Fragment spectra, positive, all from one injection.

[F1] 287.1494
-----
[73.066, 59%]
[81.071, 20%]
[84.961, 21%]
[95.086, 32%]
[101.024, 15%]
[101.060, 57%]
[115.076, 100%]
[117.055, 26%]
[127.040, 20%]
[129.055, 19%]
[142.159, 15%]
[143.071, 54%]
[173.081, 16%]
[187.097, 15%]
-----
Fragments with one fitting formula: 117.055 C5H9O3+, 101.060 C5H9O2+, 101.024 C4H5O3+, 95.086 C7H11+, 81.071 C6H9+, 73.066 C4H9O+. No confident formula. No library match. Elutes at 462 s.

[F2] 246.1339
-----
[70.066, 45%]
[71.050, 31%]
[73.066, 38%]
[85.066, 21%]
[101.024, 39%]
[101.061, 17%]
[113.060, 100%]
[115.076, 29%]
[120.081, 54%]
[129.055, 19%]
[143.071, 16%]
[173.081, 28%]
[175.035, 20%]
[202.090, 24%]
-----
Best ion formula, uncertain: C11H20NO5+. Elutes at 463 s.
Fragment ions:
173.081 = C8H13O4+ loss of C3H7NO
129.055 = C6H9O3+
120.081 = C8H10N+
115.076 = C6H11O2+
113.060 = C6H9O2+
101.061 = C5H9O2+
101.024 = C4H5O3+
85.066 = C5H9O+
73.066 = C4H9O+
71.050 = C4H7O+
70.066 = C4H8N+

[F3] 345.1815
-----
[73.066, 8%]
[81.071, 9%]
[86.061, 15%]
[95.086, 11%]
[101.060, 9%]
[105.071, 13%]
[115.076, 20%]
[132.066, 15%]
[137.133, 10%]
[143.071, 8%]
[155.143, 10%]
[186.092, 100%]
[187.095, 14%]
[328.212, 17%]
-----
Best ion formula, uncertain: C19H25N2O4+. Elutes at 465 s.
Fragment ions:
186.092 = C12H12NO+
155.143 = C10H19O+
137.133 = C10H17+
132.066 = C5H10NO3+
115.076 = C6H11O2+
105.071 = C8H9+
101.060 = C5H9O2+
95.086 = C7H11+
86.061 = C4H8NO+
81.071 = C6H9+
73.066 = C4H9O+

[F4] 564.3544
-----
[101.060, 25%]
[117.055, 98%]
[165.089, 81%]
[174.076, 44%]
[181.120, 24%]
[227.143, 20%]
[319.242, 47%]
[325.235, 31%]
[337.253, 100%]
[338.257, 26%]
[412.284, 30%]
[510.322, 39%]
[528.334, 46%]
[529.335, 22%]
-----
Losses from the precursor: 2 H2O to 528.334. Fragments with one fitting formula: 117.055 C5H9O3+, 101.060 C5H9O2+. No confident formula. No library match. Elutes at 465 s.

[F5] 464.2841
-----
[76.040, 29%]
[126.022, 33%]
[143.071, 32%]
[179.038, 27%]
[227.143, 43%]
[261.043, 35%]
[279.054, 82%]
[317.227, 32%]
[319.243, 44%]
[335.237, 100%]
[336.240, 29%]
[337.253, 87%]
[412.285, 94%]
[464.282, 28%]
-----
Fragments with one fitting formula: 76.040 C2H6NO2+. Tentative formulas, best first: C26H42NO4S+ (84% of fragment height). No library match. Elutes at 465 s.

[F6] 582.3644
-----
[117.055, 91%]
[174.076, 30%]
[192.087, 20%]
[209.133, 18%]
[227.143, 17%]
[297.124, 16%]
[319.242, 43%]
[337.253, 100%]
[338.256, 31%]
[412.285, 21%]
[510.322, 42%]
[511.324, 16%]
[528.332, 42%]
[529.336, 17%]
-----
Best ion formula, uncertain: C31H52NO9+. Elutes at 466 s.
Fragment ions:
528.332 = C31H46NO6+ loss of 3 H2O
510.322 = C31H44NO5+ loss of H8O4
412.285 = C23H40O6+•
319.242 = C24H31+
297.124 = C14H19NO6+•
227.143 = C16H19O+
209.133 = C16H17+
192.087 = C7H14NO5+
174.076 = C7H12NO4+
117.055 = C5H9O3+

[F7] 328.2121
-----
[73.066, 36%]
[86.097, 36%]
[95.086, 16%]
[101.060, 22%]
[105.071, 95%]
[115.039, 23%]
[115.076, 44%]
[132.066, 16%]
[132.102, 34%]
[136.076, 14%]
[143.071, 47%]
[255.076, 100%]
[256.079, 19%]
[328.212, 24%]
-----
Best ion formula, uncertain: C17H30NO5+. This ion alone may not settle the call. Elutes at 466 s.
Fragment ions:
328.212 = C17H30NO5+ precursor
136.076 = C8H10NO+
132.102 = C6H14NO2+
132.066 = C5H10NO3+
115.076 = C6H11O2+
115.039 = C5H7O3+
105.071 = C8H9+
101.060 = C5H9O2+
95.086 = C7H11+
86.097 = C5H12N+
73.066 = C4H9O+

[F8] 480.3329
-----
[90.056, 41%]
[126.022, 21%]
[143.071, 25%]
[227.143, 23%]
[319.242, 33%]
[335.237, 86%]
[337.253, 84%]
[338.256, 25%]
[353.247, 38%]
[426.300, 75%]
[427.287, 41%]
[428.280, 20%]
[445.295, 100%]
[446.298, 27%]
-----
[M+H]+ of C27H45NO6; probably Ala-CA, CC(NC(=O)CCC(C)C1CCC2C3C(O)CC4CC(O)CCC4(C)C3CC(O)C12C)C(=O)O or a near isomer. Elutes at 467 s.
Fragment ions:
445.295 = C27H41O5+ loss of H2O + NH3
428.280 = C26H38NO4+ loss of CH8O2
427.287 = C27H39O4+ loss of 2 H2O + NH3
426.300 = C27H40NO3+ loss of 3 H2O
353.247 = C24H33O2+
337.253 = C24H33O+
335.237 = C24H31O+
319.242 = C24H31+
227.143 = C16H19O+
90.056 = C3H8NO2+

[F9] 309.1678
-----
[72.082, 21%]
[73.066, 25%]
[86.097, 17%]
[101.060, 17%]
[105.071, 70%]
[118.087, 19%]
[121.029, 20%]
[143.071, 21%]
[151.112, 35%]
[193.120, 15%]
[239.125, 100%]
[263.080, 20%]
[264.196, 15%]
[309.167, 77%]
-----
Fragments with one fitting formula: 118.087 C5H12NO2+, 105.071 C8H9+, 101.060 C5H9O2+, 86.097 C5H12N+, 73.066 C4H9O+, 72.082 C4H10N+. No confident formula. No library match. Elutes at 467 s.

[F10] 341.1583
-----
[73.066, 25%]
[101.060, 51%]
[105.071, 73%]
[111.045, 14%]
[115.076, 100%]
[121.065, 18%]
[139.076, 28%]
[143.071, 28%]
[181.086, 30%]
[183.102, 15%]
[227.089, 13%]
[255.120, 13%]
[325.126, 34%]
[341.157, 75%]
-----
Fragments with one fitting formula: 105.071 C8H9+, 101.060 C5H9O2+, 73.066 C4H9O+. No confident formula. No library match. Elutes at 468 s.

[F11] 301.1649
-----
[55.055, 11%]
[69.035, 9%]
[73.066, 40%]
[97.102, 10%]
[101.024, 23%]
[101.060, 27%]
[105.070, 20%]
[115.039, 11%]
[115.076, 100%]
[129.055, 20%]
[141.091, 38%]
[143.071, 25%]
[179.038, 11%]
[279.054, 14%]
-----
Best ion formula, uncertain: C15H25O6+. The call may need more than this one scan. Elutes at 469 s.
Fragment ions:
141.091 = C8H13O2+
129.055 = C6H9O3+
115.076 = C6H11O2+
115.039 = C5H7O3+
105.070 = C8H9+
101.060 = C5H9O2+
101.024 = C4H5O3+
97.102 = C7H13+
73.066 = C4H9O+
69.035 = C4H5O+
55.055 = C4H7+

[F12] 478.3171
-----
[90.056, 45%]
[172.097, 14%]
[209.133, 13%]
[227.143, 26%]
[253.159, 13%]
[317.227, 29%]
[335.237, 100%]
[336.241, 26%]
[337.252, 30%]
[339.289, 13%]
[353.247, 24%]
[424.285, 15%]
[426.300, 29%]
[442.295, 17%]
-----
C27H44NO6+; most likely C27H43NO6 as [M+H]+. No structure assigned. Likely class: Steroids and steroid derivatives. Elutes at 470 s.
Fragment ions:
442.295 = C27H40NO4+ loss of 2 H2O
424.285 = C27H38NO3+ loss of 3 H2O
353.247 = C24H33O2+
339.289 = C21H39O3+
337.252 = C24H33O+
335.237 = C24H31O+
317.227 = C24H29+
253.159 = C18H21O+
227.143 = C16H19O+
209.133 = C16H17+
172.097 = C8H14NO3+
90.056 = C3H8NO2+

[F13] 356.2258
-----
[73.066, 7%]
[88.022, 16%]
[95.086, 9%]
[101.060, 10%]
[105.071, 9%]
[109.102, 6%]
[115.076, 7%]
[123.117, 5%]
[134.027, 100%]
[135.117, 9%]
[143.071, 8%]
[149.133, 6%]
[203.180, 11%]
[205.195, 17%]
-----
Tentative formulas, best first: C19H34NO3S+ (97% of fragment height). Top candidate: [M+H]+ of C19H33NO3S. If C19H34NO3S+: fragments: 205.195 C15H25+, 203.180 C15H23+, 149.133 C11H17+, 135.117 C10H15+, 134.027 C4H8NO2S+, 123.117 C9H15+, 115.076 C6H11O2+, 109.102 C8H13+, 105.071 C8H9+, 101.060 C5H9O2+, 95.086 C7H11+, 88.022 C3H6NS+, 73.066 C4H9O+. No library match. Elutes at 470 s.

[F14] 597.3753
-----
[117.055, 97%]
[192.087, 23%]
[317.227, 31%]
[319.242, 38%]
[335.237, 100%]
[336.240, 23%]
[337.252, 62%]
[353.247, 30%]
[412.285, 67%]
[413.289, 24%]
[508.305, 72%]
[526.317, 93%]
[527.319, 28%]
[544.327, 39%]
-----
Fragments with one fitting formula: 117.055 C5H9O3+. No confident formula. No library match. Elutes at 470 s.

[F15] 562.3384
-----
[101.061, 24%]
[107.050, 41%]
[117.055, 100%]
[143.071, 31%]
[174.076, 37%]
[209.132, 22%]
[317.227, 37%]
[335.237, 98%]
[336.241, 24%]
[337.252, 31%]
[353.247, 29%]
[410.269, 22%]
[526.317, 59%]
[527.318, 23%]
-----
Best ion formula, uncertain: C31H48NO8+. Elutes at 471 s.
Fragment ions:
526.317 = C31H44NO6+ loss of 2 H2O
410.269 = C26H36NO3+
353.247 = C24H33O2+
337.252 = C24H33O+
335.237 = C24H31O+
209.132 = C16H17+
174.076 = C7H12NO4+
117.055 = C5H9O3+
107.050 = C7H7O+
101.061 = C5H9O2+

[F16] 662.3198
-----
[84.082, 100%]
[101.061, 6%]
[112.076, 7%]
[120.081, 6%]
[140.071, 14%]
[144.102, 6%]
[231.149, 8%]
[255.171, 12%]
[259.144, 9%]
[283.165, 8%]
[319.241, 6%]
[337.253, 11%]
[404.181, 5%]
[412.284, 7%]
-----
Best ion formula, uncertain: C35H44N5O8+. Elutes at 471 s.
Fragment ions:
337.253 = C24H33O+
319.241 = C19H31N2O2+
255.171 = C13H23N2O3+
144.102 = C7H14NO2+
140.071 = C7H10NO2+
120.081 = C8H10N+
112.076 = C6H10NO+
101.061 = C5H9O2+
84.082 = C5H10N+

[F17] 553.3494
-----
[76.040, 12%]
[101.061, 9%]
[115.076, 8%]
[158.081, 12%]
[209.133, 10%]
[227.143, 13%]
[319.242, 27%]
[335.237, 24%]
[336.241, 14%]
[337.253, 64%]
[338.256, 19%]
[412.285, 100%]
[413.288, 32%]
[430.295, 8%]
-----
Best ion formula, uncertain: C29H49N2O8+. Elutes at 472 s.

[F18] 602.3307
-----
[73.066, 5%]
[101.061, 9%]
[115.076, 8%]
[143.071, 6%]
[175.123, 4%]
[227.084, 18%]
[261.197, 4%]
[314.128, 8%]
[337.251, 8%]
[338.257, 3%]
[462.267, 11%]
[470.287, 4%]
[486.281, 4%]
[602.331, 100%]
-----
Fragments with one fitting formula: 101.061 C5H9O2+, 73.066 C4H9O+. No confident formula. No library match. Elutes at 472 s.

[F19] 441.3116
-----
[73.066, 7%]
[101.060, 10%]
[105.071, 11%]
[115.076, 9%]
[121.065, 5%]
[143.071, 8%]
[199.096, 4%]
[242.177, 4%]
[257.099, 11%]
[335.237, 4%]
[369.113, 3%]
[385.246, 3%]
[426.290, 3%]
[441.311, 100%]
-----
Fragments with one fitting formula: 105.071 C8H9+, 73.066 C4H9O+. No confident formula. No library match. Elutes at 472 s.

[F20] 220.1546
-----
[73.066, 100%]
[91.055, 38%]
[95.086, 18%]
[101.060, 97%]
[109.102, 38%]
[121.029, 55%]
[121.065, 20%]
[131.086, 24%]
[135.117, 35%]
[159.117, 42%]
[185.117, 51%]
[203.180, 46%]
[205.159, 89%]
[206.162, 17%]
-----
Losses from the precursor: H2O + NH3 to 185.117. Fragments with one fitting formula: 101.060 C5H9O2+, 73.066 C4H9O+. No confident formula. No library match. Elutes at 472 s.

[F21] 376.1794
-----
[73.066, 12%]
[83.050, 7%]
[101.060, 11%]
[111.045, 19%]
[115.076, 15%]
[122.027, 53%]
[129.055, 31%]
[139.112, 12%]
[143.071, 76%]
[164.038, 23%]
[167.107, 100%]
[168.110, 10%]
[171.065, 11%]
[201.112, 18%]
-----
Fragments with one fitting formula: 101.060 C5H9O2+, 83.050 C5H7O+, 73.066 C4H9O+. Tentative formulas, best first: C17H30NO6S+ (96% of fragment height). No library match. Elutes at 473 s.

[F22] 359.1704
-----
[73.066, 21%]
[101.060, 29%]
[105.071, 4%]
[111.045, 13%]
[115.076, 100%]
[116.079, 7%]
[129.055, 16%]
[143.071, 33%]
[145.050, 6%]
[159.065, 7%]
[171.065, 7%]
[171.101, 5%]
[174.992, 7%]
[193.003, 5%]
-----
Fragments with one fitting formula: 101.060 C5H9O2+, 73.066 C4H9O+. No confident formula. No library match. Elutes at 473 s.

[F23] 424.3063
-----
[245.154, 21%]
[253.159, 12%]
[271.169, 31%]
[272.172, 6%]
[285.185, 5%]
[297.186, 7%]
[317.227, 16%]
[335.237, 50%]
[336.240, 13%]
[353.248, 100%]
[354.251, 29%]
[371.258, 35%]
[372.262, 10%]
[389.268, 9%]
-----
Tentatively 7-Ketodeoxycholic acid, CC(CCC(=O)O)C1CCC2C3C(=O)CC4CC(O)CCC4(C)C3CC(O)C12C (C24H38O5, [M+NH4]+). Likely class: Steroids and steroid derivatives. Elutes at 474 s.
Candidates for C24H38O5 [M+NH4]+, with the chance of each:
7-Ketodeoxycholic acid, CC(CCC(=O)O)C1CCC2C3C(=O)CC4CC(O)CCC4(C)C3CC(O)C12C, p=0.65
none of these, p=0.35
Fragment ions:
389.268 = C24H37O4+ loss of H2O + NH3
371.258 = C24H35O3+ loss of 2 H2O + NH3
353.248 = C24H33O2+ loss of H9NO3
335.237 = C24H31O+ loss of H11NO4

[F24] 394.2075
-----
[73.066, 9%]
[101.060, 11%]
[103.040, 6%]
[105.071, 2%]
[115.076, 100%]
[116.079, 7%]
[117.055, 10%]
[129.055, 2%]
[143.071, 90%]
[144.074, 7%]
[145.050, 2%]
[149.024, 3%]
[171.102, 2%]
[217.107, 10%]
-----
Best ion formula, uncertain: C17H32NO9+. Elutes at 475 s.
Fragment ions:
217.107 = C10H17O5+
117.055 = C5H9O3+
115.076 = C6H11O2+
103.040 = C4H7O3+
101.060 = C5H9O2+
73.066 = C4H9O+

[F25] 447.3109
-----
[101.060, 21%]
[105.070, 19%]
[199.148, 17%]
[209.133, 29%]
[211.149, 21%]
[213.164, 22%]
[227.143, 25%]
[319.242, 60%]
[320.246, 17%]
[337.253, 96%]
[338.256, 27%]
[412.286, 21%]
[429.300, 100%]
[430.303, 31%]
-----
C27H43O5+; most likely C27H46O7 as [M+H-2H2O]+. No structure assigned. Elutes at 475 s.
Candidates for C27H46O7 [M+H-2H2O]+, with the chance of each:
CC(CCC(=O)OCC(O)CO)C1CCC2C3C(O)CC4CC(O)CCC4(C)C3CC(O)C12C (in silico), p=0.11
CC(CCC(=O)OC(CO)CO)C1CCC2C3C(O)CC4CC(O)CCC4(C)C3CC(O)C12C (in silico), p=0.03
none of these, p=0.86
Fragment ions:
429.300 = C27H41O4+ loss of H2O
337.253 = C24H33O+
319.242 = C24H31+
227.143 = C16H19O+
213.164 = C16H21+
211.149 = C16H19+
209.133 = C16H17+
199.148 = C15H19+
105.070 = C8H9+
101.060 = C5H9O2+

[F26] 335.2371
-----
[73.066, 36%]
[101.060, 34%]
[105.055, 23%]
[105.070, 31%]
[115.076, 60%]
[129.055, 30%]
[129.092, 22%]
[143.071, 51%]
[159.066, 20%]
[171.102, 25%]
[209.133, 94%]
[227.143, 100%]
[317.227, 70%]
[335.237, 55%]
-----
Best ion formula, uncertain: C24H31O+. May be an in-source fragment. Elutes at 475 s.

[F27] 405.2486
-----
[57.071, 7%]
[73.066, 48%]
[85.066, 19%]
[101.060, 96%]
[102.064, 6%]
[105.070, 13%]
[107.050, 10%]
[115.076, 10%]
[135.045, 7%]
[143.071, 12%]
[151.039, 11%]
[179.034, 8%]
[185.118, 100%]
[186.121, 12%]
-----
Best ion formula, uncertain: C20H37O8+. Elutes at 475 s.
Fragment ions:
185.118 = C10H17O3+
179.034 = C9H7O4+
151.039 = C8H7O3+
135.045 = C8H7O2+
115.076 = C6H11O2+
107.050 = C7H7O+
105.070 = C8H9+
101.060 = C5H9O2+
85.066 = C5H9O+
73.066 = C4H9O+
57.071 = C4H9+

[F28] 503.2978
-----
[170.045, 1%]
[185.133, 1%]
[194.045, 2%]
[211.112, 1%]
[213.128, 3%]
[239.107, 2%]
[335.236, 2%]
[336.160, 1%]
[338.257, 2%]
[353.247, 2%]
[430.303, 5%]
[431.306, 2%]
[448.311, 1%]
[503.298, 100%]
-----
Best ion formula, uncertain: C27H44NaO7+. This ion alone may not settle the call. Elutes at 476 s.

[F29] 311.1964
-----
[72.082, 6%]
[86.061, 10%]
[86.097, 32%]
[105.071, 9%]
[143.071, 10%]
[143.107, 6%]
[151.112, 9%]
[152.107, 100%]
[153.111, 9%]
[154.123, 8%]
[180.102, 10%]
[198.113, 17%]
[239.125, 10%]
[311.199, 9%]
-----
Composition C16H27N2O4+; not identified further. A better scan would help confirm this. Elutes at 476 s.
Fragment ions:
311.199 = C16H27N2O4+ precursor
198.113 = C10H16NO3+
180.102 = C10H14NO2+
154.123 = C9H16NO+
152.107 = C9H14NO+
151.112 = C10H15O+
143.107 = C8H15O2+
105.071 = C8H9+
86.097 = C5H12N+
86.061 = C4H8NO+
72.082 = C4H10N+

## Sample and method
Organism or sample type: Fusarium fujikuroi
MS platform: Q Exactive
Sample: medium: high-nitrogen ICI medium (60 mM NH4NO3); treatment: conditioned medium of R. solanacearum ΔrmyA mutant (no ralsolamycin); material: culture extract
Project: Fusarium
Accession: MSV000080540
